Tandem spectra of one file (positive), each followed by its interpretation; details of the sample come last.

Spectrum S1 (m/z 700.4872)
87.045,7 C4H7O2+;89.060,24 C4H9O2+;97.100,7 C7H13+;117.090,7;121.099,6;133.085,25;134.087,7;137.098,6;143.105,44;171.138,100 C10H19O2+;175.146,7;177.114,14;186.143,7;215.162,11;227.201,45 C14H27O2+;241.214,26 C15H29O2+;283.244,14;341.284,7 C24H37O+;343.267,8;517.338,8;637.349,13;638.358,8;639.352,6;639.388,6;697.389,42;697.920,9;698.382,14;700.480,56 C34H70NO13+ (precursor)
Annotation: [M+NH4]+ of C34H66O13; a weak lead is CCCCCCCCCCCC(=O)OCCOCCOCCOCCOCCOCCOCCOCCOCCOCCOC(C)=O or something close to it. This scan alone may not settle the call. (p = 0.54). It comes off at 392 s.
Chance of each structure for C34H66O13 [M+NH4]+: CCCCCCCCCCCC(=O)OCCOCCOCCOCCOCCOCCOCCOCCOCCOCCOC(C)=O 0.54; something else 0.46

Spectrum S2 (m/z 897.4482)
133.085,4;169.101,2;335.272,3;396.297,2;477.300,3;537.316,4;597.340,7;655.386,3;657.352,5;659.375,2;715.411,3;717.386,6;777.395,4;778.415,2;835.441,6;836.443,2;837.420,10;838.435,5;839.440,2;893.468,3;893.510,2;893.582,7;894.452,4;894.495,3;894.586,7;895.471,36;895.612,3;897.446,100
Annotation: Tentative composition C43H70NaO18+. This scan alone may not settle the call. It comes off at 392 s.

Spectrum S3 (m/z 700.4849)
89.060,19 C4H9O2+;107.082,7;117.066,7;123.115,8;133.086,14;133.101,9;143.106,51 C8H15O2+;157.122,10 C9H17O2+;161.132,8 C12H17+;163.148,7 C12H19+;171.138,100 C10H19O2+;177.112,8;227.201,49 C14H27O2+;228.205,13;241.214,11;242.218,8;401.304,7;577.332,15;637.353,19;641.397,8;696.939,8;697.373,79;697.482,10;697.925,11;697.946,11;698.385,22;698.468,12;700.487,82 C34H70NO13+ (precursor)
Annotation: Tentative composition C34H70NO13+. (p = 0.67). It comes off at 392 s.
Chance of each structure for C34H66O13 [M+NH4]+: CCCCCCCC(=O)OCCOCCOCCOCCOCCOCCOCCOCCOCCOCCOC(=O)CCCCC 0.19; CCCCCC(=O)OCCOCCOCCOCCOCCOCCOCCOCCOCCOCCOC(=O)C(CC)CCCC 0.13; something else 0.68

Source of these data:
Source: Homo sapiens
Acquired on: maXis
Study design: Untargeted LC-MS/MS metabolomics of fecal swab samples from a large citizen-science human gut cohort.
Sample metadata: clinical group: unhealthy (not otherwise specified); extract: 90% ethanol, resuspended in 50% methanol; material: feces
Title: AmericanGut3K dataset
Keywords: Fecal
Accession: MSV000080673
